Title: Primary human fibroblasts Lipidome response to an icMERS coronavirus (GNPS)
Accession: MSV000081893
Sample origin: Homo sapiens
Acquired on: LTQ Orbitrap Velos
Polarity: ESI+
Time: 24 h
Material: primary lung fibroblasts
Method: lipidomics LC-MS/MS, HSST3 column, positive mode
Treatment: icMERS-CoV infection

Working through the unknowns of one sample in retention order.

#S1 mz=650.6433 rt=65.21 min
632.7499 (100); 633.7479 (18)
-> Tentative composition C42H84NO3+. This scan alone may not settle the call.

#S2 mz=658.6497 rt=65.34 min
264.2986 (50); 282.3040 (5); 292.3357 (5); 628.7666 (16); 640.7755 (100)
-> Ion formula C44H84NO2+; adduct and structure open. This scan alone may not settle the call. Much of the strong signal is not assigned to this ion.

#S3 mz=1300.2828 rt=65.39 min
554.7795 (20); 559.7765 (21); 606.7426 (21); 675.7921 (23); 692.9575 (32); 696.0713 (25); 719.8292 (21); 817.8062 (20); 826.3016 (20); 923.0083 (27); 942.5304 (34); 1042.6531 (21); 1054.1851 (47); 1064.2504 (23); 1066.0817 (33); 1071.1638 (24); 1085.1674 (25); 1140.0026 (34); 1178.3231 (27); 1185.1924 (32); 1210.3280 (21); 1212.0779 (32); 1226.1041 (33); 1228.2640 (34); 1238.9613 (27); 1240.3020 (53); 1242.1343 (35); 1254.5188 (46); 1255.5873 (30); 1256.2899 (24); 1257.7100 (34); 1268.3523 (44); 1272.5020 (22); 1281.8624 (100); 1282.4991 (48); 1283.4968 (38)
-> Tentative composition C84H167N2O6+. Another ion of the same compound would help confirm this.
